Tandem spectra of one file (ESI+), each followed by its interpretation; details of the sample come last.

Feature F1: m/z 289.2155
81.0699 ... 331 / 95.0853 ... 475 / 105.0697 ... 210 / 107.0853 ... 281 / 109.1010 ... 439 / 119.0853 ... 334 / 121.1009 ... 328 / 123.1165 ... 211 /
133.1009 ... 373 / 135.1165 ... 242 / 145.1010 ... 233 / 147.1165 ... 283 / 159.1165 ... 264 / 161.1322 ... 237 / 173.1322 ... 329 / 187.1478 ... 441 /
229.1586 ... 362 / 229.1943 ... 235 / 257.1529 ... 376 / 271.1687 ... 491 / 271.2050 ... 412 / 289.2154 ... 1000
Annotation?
The ion is C19H29O2+. Observed at 615 s.
Peaks:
  289.2154 precursor
  271.2050 C19H27O+
  229.1943 C17H25+
  229.1586 C16H21O+
  187.1478 C14H19+
  173.1322 C13H17+
  161.1322 C12H17+
  135.1165 C10H15+
  123.1165 C9H15+
  119.0853 C9H11+
  109.1010 C8H13+
  107.0853 C8H11+
  105.0697 C8H9+
  95.0853 C7H11+
  81.0699 C6H9+

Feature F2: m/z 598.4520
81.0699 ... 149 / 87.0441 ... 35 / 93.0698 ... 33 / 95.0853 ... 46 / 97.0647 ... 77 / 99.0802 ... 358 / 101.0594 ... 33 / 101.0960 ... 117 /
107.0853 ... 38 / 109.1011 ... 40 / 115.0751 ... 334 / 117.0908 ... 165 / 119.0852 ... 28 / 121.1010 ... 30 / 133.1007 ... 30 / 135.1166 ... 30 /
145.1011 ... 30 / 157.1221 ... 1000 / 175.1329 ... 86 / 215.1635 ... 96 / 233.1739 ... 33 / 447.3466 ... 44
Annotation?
Likely formula C30H60O10 ([M+NH4]+, ion C30H64NO10+). Likely class: Organooxygen compounds. Observed at 616 s.
Candidates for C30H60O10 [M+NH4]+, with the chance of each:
  C=CCOCC(C)OCC(C)OCC(C)OCC(C)OCC(C)OCC(C)OCC(C)OCC(C)OCC(C)O (in silico) 0.16
  C=CCOC(C)COC(C)COC(C)COC(C)COC(C)COC(C)COC(C)COC(C)COC(C)CO (in silico) 0.04
  1,5,9,13,17,21,25,29,33,37-decaoxacyclotetracontane, C1COCCCOCCCOCCCOCCCOCCCOCCCOCCCOCCCOCCCOC1 0.03
  other 0.77
Peaks:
  215.1635 C12H23O3+
  175.1329 C9H19O3+
  157.1221 C9H17O2+
  117.0908 C6H13O2+
  115.0751 C6H11O2+
  109.1011 C8H13+
  101.0960 C6H13O+
  99.0802 C6H11O+
  97.0647 C6H9O+
  95.0853 C7H11+
  81.0699 C6H9+

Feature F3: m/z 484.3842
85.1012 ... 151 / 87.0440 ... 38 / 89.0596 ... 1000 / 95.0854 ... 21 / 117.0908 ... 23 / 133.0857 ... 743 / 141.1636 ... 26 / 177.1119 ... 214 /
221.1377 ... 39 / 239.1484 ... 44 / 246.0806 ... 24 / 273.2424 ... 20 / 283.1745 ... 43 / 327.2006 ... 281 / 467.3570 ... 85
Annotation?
[M+NH4]+ of C24H50O8; a weak lead is CCCCCCCCCCOCCOCCOCCOCCOCCOCCOCCO or something close to it. Likely class: Organooxygen compounds. Observed at 617 s.
Candidates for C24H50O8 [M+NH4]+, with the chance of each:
  CCCCCCCCCCOCCOCCOCCOCCOCCOCCOCCO 0.64
  other 0.36
Peaks:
  467.3570 C24H51O8+
  327.2006 C14H31O8+
  283.1745 C12H27O7+
  239.1484 C10H23O6+
  177.1119 C8H17O4+
  89.0596 C4H9O2+
  85.1012 C6H13+

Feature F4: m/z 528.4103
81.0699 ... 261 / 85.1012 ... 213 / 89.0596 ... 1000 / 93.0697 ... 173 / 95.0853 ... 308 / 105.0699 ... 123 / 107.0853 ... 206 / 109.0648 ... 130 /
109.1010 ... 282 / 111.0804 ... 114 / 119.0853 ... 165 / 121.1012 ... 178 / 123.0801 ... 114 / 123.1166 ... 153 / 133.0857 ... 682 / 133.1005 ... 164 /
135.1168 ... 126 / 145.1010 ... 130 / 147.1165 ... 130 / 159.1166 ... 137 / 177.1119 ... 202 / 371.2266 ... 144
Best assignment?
Best ion formula, uncertain: C26H58NO9+. Observed at 618 s.
Peaks:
  371.2266 C16H35O9+
  177.1119 C8H17O4+
  135.1168 C10H15+
  123.1166 C9H15+
  123.0801 C8H11O+
  119.0853 C9H11+
  111.0804 C7H11O+
  109.1010 C8H13+
  109.0648 C7H9O+
  107.0853 C8H11+
  105.0699 C8H9+
  95.0853 C7H11+
  93.0697 C7H9+
  89.0596 C4H9O2+
  85.1012 C6H13+
  81.0699 C6H9+

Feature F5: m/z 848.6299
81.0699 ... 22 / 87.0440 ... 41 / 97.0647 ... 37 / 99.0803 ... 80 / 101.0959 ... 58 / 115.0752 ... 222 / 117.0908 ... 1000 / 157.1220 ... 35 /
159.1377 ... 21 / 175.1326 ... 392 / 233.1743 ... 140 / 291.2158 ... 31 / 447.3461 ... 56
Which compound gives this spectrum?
Likely CC(O)COC(C)COC(C)COC(C)COC(C)COC(C)COC(C)COC(C)COC(C)COC(C)COC(C)COC(C)COC(C)COC(C)CO (C42H86O15, [M+NH4]+). Likely class: Organooxygen compounds. Observed at 618 s.
Candidates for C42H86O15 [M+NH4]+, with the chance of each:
  CC(O)COC(C)COC(C)COC(C)COC(C)COC(C)COC(C)COC(C)COC(C)COC(C)COC(C)COC(C)COC(C)COC(C)CO 0.78
  other 0.22
Peaks:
  447.3461 C28H47O4+
  233.1743 C12H25O4+
  175.1326 C9H19O3+
  117.0908 C6H13O2+
  115.0752 C6H11O2+
  101.0959 C6H13O+
  99.0803 C6H11O+
  87.0440 C4H7O2+

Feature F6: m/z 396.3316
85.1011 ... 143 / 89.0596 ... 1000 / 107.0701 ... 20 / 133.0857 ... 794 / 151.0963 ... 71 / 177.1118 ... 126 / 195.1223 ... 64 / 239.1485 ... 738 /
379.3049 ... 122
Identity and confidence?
[M+NH4]+ of C20H42O6; a weak lead is 2-[2-[2-[2-(2-decoxyethoxy)ethoxy]ethoxy]ethoxy]ethanol, CCCCCCCCCCOCCOCCOCCOCCOCCO or something close to it. Likely class: Organooxygen compounds. Observed at 618 s.
Candidates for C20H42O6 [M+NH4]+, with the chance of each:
  2-[2-[2-[2-(2-decoxyethoxy)ethoxy]ethoxy]ethoxy]ethanol, CCCCCCCCCCOCCOCCOCCOCCOCCO 0.57
  CCCCC(C)CCCCOCCOCCOCCOCCOCCO 0.06
  CCCCCC(CCC)COCCOCCOCCOCCOCCO 0.04
  other 0.33
Peaks:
  379.3049 C20H43O6+
  239.1485 C10H23O6+
  195.1223 C8H19O5+
  177.1118 C8H17O4+
  151.0963 C6H15O4+
  89.0596 C4H9O2+
  85.1011 C6H13+

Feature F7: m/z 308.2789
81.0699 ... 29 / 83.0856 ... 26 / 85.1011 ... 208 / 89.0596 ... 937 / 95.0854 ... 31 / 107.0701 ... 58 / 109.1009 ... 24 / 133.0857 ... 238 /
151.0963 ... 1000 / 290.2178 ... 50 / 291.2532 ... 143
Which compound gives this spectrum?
[M+NH4]+ of C16H34O4; a weak lead is 2-[2-(2-decoxyethoxy)ethoxy]ethanol, CCCCCCCCCCOCCOCCOCCO or something close to it. Likely class: Organooxygen compounds. Observed at 620 s.
Candidates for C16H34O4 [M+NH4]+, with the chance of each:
  2-[2-(2-decoxyethoxy)ethoxy]ethanol, CCCCCCCCCCOCCOCCOCCO 0.56
  2-[2-[2-(8-methylnonoxy)ethoxy]ethoxy]ethanol, CC(C)CCCCCCCOCCOCCOCCO 0.11
  other 0.33
Peaks:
  291.2532 C16H35O4+
  151.0963 C6H15O4+
  107.0701 C4H11O3+
  85.1011 C6H13+

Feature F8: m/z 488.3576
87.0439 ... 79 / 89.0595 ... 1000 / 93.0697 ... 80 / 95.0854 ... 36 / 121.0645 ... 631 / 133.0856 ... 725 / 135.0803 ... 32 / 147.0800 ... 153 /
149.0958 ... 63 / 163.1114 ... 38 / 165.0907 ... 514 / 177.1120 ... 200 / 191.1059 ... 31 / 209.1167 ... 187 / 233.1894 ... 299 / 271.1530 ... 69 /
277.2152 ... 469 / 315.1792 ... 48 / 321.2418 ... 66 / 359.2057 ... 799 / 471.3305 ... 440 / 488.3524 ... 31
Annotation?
Likely CC(C)(C)CC(C)(C)c1ccc(OCCOCCOCCOCCOCCOCCO)cc1 (C26H46O7, [M+NH4]+). Likely class: Benzene and substituted derivatives. Observed at 623 s.
Candidates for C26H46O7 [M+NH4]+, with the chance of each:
  CC(C)(C)CC(C)(C)c1ccc(OCCOCCOCCOCCOCCOCCO)cc1 0.78
  other 0.22
Peaks:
  488.3524 precursor
  471.3305 C26H47O7+
  359.2057 C18H31O7+
  315.1792 C16H27O6+
  271.1530 C14H23O5+
  233.1894 C16H25O+
  209.1167 C12H17O3+
  165.0907 C10H13O2+
  149.0958 C10H13O+
  147.0800 C10H11O+
  121.0645 C8H9O+
  93.0697 C7H9+
  87.0439 C4H7O2+

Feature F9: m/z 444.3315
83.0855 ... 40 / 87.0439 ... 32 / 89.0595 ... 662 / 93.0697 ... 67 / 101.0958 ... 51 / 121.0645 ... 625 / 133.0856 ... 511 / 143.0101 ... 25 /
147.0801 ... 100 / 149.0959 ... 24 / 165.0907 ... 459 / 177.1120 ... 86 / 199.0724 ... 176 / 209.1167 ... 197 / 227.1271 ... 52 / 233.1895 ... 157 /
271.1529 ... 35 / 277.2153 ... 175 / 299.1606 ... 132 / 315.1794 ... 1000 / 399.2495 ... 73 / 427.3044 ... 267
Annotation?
Likely CC(C)(C)CC(C)(C)c1ccc(OCCOCCOCCOCCOCCO)cc1 (C24H42O6, [M+NH4]+). Likely class: Benzene and substituted derivatives. Observed at 624 s.
Candidates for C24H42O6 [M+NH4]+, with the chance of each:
  CC(C)(C)CC(C)(C)c1ccc(OCCOCCOCCOCCOCCO)cc1 0.76
  other 0.24
Peaks:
  427.3044 C24H43O6+
  315.1794 C16H27O6+
  233.1895 C16H25O+
  227.1271 C12H19O4+
  209.1167 C12H17O3+
  165.0907 C10H13O2+
  147.0801 C10H11O+
  121.0645 C8H9O+
  101.0958 C6H13O+
  93.0697 C7H9+
  83.0855 C6H11+

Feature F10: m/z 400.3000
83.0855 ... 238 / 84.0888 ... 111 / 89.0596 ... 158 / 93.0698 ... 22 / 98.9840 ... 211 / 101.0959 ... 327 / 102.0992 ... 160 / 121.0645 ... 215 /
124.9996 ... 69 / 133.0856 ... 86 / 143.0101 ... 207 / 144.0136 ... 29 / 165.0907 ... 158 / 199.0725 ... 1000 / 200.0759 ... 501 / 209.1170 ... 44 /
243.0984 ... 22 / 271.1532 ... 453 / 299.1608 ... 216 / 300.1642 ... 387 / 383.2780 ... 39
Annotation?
Fragments with one fitting formula: 165.0907 C10H13O2+, 121.0645 C8H9O+, 101.0959 C6H13O+, 89.0596 C4H9O2+, 83.0855 C6H11+. Possible markers: 89.0596 (polyethylene glycol unit). Observed at 624 s.

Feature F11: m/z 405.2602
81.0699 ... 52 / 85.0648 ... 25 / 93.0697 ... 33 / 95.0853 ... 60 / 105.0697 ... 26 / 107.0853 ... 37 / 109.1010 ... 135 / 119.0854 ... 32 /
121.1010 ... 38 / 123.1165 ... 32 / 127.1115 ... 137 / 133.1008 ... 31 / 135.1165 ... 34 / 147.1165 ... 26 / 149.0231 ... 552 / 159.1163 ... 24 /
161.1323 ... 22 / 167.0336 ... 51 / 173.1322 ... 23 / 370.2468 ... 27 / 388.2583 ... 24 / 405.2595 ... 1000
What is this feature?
Likely formula C22H38O5 ([M+Na]+, ion C22H38NaO5+). A better scan would help confirm this. Observed at 625 s.
Peaks:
  405.2595 precursor
  173.1322 C13H17+
  167.0336 C8H7O4+
  161.1323 C12H17+
  149.0231 C8H5O3+
  135.1165 C10H15+
  127.1115 C8H15O+
  123.1165 C9H15+
  119.0854 C9H11+
  109.1010 C8H13+
  107.0853 C8H11+
  105.0697 C8H9+
  95.0853 C7H11+
  93.0697 C7H9+
  85.0648 C5H9O+
  81.0699 C6H9+

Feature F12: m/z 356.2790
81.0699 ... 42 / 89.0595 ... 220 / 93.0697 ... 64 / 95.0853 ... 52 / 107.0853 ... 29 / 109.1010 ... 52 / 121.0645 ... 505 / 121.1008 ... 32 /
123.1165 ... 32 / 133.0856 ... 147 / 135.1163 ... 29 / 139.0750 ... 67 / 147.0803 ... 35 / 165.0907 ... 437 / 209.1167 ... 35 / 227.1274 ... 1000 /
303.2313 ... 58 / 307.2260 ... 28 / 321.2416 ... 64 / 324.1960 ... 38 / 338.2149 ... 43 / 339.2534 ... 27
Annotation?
[M+NH4]+ of C20H34O4; best candidate, uncertain: CC(C)(C)CC(C)(C)c1ccc(OCCOCCOCCO)cc1. Observed at 625 s.
Candidates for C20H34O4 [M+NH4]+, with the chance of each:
  CC(C)(C)CC(C)(C)c1ccc(OCCOCCOCCO)cc1 0.61
  CCCCCC(C)(C)c1ccc(OCCOCCOCCO)cc1 0.06
  other 0.33
Peaks:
  321.2416 C20H33O3+
  303.2313 C20H31O2+
  227.1274 C12H19O4+
  165.0907 C10H13O2+
  139.0750 C8H11O2+
  121.0645 C8H9O+
  109.1010 C8H13+
  95.0853 C7H11+
  93.0697 C7H9+
  81.0699 C6H9+

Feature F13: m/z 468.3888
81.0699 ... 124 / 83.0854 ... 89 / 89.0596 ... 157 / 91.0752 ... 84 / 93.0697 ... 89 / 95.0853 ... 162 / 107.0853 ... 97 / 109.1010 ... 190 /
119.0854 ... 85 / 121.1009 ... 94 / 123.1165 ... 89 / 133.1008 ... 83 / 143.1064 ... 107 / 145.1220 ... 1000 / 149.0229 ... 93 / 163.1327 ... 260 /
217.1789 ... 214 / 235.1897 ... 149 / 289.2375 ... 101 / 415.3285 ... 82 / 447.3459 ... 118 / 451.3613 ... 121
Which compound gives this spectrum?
Likely formula C24H50O7 ([M+NH4]+, ion C24H54NO7+). Observed at 626 s.
Candidates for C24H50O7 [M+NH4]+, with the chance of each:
  OCCCCOCCCCOCCCCOCCCCOCCCCOCCCCO 0.28
  other 0.72
Peaks:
  451.3613 C24H51O7+
  235.1897 C12H27O4+
  217.1789 C12H25O3+
  163.1327 C8H19O3+
  145.1220 C8H17O2+
  143.1064 C8H15O2+
  123.1165 C9H15+
  119.0854 C9H11+
  109.1010 C8H13+
  107.0853 C8H11+
  95.0853 C7H11+
  93.0697 C7H9+
  91.0752 C4H11O2+
  83.0854 C6H11+
  81.0699 C6H9+

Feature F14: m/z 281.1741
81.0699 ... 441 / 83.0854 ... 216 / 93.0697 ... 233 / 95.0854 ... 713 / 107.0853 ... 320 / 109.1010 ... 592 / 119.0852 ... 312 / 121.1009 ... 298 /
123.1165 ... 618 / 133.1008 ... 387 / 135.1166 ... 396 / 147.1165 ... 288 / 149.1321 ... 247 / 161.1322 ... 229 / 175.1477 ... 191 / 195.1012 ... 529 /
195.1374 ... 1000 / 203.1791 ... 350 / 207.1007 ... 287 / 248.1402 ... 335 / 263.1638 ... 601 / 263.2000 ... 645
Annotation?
Likely formula C16H24O4 ([M+H]+, ion C16H25O4+). Observed at 628 s.
Peaks:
  263.1638 C16H23O3+
  248.1402 C15H20O3+•
  207.1007 C12H15O3+
  203.1791 C15H23+
  195.1374 C12H19O2+
  195.1012 C11H15O3+
  175.1477 C13H19+
  161.1322 C12H17+
  149.1321 C11H17+
  135.1166 C10H15+
  123.1165 C9H15+
  119.0852 C9H11+
  109.1010 C8H13+
  107.0853 C8H11+
  95.0854 C7H11+
  93.0697 C7H9+
  83.0854 C6H11+
  81.0699 C6H9+

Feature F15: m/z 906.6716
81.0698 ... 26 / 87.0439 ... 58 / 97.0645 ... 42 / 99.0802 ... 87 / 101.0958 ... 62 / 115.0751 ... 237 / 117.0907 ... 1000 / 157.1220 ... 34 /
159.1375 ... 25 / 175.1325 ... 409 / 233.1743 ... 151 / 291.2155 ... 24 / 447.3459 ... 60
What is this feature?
Likely CC(O)COC(C)COC(C)COC(C)COC(C)COC(C)COC(C)COC(C)COC(C)COC(C)COC(C)COC(C)COC(C)COC(C)COC(C)CO (C45H92O16, [M+NH4]+). Likely class: Organooxygen compounds. Observed at 629 s.
Candidates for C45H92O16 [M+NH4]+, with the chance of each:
  CC(O)COC(C)COC(C)COC(C)COC(C)COC(C)COC(C)COC(C)COC(C)COC(C)COC(C)COC(C)COC(C)COC(C)COC(C)CO 0.77
  other 0.23
Peaks:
  447.3459 C28H47O4+
  233.1743 C12H25O4+
  175.1325 C9H19O3+
  117.0907 C6H13O2+
  115.0751 C6H11O2+
  101.0958 C6H13O+
  99.0802 C6H11O+
  97.0645 C6H9O+
  87.0439 C4H7O2+

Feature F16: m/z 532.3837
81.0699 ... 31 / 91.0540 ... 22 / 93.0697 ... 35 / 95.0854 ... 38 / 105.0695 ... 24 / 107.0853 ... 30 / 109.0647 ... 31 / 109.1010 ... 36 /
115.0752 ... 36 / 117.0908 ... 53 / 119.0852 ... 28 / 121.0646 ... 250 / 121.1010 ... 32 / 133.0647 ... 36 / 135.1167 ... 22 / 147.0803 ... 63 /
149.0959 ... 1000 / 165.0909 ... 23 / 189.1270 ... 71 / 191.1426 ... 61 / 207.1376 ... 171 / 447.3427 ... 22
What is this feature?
Likely formula C28H50O8 ([M+NH4]+, ion C28H54NO8+). A better scan would help confirm this. Observed at 631 s.
Candidates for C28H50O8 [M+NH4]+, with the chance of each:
  CC(C)(C)CC(C)(C)c1ccc(OCCOCCOCCOCCOCCOCCOCCO)cc1 0.28
  other 0.72
Peaks:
  207.1376 C13H19O2+
  191.1426 C13H19O+
  189.1270 C13H17O+
  149.0959 C10H13O+
  147.0803 C10H11O+
  121.0646 C8H9O+
  117.0908 C6H13O2+

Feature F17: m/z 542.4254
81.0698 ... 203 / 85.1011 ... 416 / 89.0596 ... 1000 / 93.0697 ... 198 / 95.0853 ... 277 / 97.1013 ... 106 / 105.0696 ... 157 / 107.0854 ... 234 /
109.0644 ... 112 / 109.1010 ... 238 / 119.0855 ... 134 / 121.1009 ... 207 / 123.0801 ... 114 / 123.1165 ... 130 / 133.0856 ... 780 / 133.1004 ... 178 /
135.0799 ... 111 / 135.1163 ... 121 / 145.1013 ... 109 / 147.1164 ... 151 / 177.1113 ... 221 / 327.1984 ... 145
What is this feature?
Likely formula C27H56O9 ([M+NH4]+, ion C27H60NO9+). Likely class: Organooxygen compounds. A better scan would help confirm this. Observed at 634 s.
Peaks:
  177.1113 C8H17O4+
  135.1163 C10H15+
  135.0799 C9H11O+
  123.1165 C9H15+
  123.0801 C8H11O+
  119.0855 C9H11+
  109.1010 C8H13+
  109.0644 C7H9O+
  107.0854 C8H11+
  105.0696 C8H9+
  97.1013 C7H13+
  95.0853 C7H11+
  93.0697 C7H9+
  89.0596 C4H9O2+
  85.1011 C6H13+
  81.0698 C6H9+

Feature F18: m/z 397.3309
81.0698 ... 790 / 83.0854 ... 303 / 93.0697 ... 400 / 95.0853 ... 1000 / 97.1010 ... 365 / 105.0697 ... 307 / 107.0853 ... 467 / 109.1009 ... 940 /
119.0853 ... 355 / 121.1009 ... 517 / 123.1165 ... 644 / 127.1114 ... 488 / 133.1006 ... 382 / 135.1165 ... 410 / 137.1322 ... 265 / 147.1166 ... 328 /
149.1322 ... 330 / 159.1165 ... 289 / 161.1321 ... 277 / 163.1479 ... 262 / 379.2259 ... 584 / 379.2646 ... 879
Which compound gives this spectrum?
Likely formula C24H44O4 ([M+H]+, ion C24H45O4+). Observed at 635 s.
Peaks:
  163.1479 C12H19+
  161.1321 C12H17+
  149.1322 C11H17+
  137.1322 C10H17+
  135.1165 C10H15+
  127.1114 C8H15O+
  123.1165 C9H15+
  119.0853 C9H11+
  109.1009 C8H13+
  107.0853 C8H11+
  105.0697 C8H9+
  97.1010 C7H13+
  95.0853 C7H11+
  93.0697 C7H9+
  83.0854 C6H11+
  81.0698 C6H9+

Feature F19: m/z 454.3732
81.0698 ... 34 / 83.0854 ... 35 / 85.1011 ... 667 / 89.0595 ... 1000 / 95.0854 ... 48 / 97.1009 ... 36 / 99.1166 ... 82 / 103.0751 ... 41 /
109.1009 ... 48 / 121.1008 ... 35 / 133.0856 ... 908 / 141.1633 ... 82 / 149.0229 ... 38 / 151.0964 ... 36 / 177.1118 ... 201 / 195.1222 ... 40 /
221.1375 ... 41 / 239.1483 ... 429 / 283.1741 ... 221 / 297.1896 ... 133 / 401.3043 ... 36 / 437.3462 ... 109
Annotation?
Likely formula C23H48O7 ([M+NH4]+, ion C23H52NO7+). Observed at 635 s.
Candidates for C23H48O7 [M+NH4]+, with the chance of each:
  CCCCCCCCCCCOCCOCCOCCOCCOCCOCCO 0.10
  CCCCCCCCCCOCC(C)OCCOCCOCCOCCOCCO (in silico) 0.10
  other 0.80
Peaks:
  437.3462 C23H49O7+
  297.1896 C13H29O7+
  283.1741 C12H27O7+
  239.1483 C10H23O6+
  221.1375 C10H21O5+
  177.1118 C8H17O4+
  141.1633 C10H21+
  109.1009 C8H13+
  103.0751 C5H11O2+
  99.1166 C7H15+
  95.0854 C7H11+
  89.0595 C4H9O2+
  85.1011 C6H13+

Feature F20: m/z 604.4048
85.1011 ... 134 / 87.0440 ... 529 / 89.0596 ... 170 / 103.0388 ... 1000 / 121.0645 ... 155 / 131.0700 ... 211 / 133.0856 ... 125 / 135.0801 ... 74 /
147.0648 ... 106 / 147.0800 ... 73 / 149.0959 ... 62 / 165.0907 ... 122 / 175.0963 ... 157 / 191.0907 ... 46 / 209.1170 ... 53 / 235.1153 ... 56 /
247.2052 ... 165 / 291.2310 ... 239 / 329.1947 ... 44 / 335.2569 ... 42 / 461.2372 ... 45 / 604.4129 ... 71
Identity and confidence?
[M+NH4]+ of C31H54O10; a weak lead is CCCCCCCCCc1ccc(OCCOCCOCCOCCOCCOCCOCCOCC(=O)O)cc1 or something close to it. Observed at 636 s.
Candidates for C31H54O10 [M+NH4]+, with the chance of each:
  CCCCCCCCCc1ccc(OCCOCCOCCOCCOCCOCCOCCOCC(=O)O)cc1 0.39
  CCC(C)CCC(CC)c1ccc(OCCOCCOCCOCCOCCOCCOCCOCC(=O)O)cc1 0.05
  CCCCCCC(C)(C)c1ccc(OCCOCCOCCOCCOCCOCCOCCOCC(=O)O)cc1 (in silico) 0.03
  other 0.53
Peaks:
  461.2372 C22H37O10+
  335.2569 C21H35O3+
  329.1947 C17H29O6+
  291.2310 C19H31O2+
  247.2052 C17H27O+
  209.1170 C12H17O3+
  191.0907 C8H15O5+
  175.0963 C8H15O4+
  165.0907 C10H13O2+
  149.0959 C10H13O+
  147.0800 C10H11O+
  147.0648 C6H11O4+
  135.0801 C9H11O+
  131.0700 C6H11O3+
  121.0645 C8H9O+
  103.0388 C4H7O3+
  89.0596 C4H9O2+
  87.0440 C4H7O2+
  85.1011 C6H13+

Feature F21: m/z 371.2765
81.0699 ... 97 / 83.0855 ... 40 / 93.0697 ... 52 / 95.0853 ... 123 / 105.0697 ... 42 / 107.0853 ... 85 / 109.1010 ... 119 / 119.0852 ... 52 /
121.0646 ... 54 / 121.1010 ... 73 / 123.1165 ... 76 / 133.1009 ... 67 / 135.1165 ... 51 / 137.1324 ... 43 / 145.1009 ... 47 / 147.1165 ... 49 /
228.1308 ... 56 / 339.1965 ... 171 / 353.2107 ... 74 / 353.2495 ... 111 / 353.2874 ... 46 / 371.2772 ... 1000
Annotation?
Likely formula C19H40O5 ([M+Na]+, ion C19H40NaO5+). Likely class: Organooxygen compounds. Another ion of the same compound would help confirm this. Observed at 637 s.
Peaks:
  371.2772 precursor
  137.1324 C10H17+
  135.1165 C10H15+
  123.1165 C9H15+
  121.0646 C8H9O+
  119.0852 C9H11+
  109.1010 C8H13+
  107.0853 C8H11+
  105.0697 C8H9+
  95.0853 C7H11+
  93.0697 C7H9+
  83.0855 C6H11+
  81.0699 C6H9+

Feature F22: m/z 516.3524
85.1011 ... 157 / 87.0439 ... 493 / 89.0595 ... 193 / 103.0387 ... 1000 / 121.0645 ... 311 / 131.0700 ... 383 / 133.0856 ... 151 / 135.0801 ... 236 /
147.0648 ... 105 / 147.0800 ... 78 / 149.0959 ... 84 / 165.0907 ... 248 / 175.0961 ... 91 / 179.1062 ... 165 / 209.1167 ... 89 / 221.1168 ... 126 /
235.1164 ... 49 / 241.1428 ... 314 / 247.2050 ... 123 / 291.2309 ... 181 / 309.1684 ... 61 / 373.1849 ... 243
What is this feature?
[M+NH4]+ of C27H46O8; a weak lead is CCCCCCCCCc1ccc(OCCOCCOCCOCCOCCOCC(=O)O)cc1 or something close to it. Observed at 637 s.
Candidates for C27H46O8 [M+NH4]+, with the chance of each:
  CCCCCCCCCc1ccc(OCCOCCOCCOCCOCCOCC(=O)O)cc1 0.42
  CCC(C)CCC(CC)c1ccc(OCCOCCOCCOCCOCCOCC(=O)O)cc1 0.08
  other 0.50
Peaks:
  373.1849 C18H29O8+
  291.2309 C19H31O2+
  247.2050 C17H27O+
  241.1428 C13H21O4+
  235.1164 C10H19O6+
  221.1168 C13H17O3+
  209.1167 C12H17O3+
  179.1062 C11H15O2+
  175.0961 C8H15O4+
  165.0907 C10H13O2+
  149.0959 C10H13O+
  147.0800 C10H11O+
  147.0648 C6H11O4+
  135.0801 C9H11O+
  131.0700 C6H11O3+
  121.0645 C8H9O+
  103.0387 C4H7O3+
  87.0439 C4H7O2+
  85.1011 C6H13+
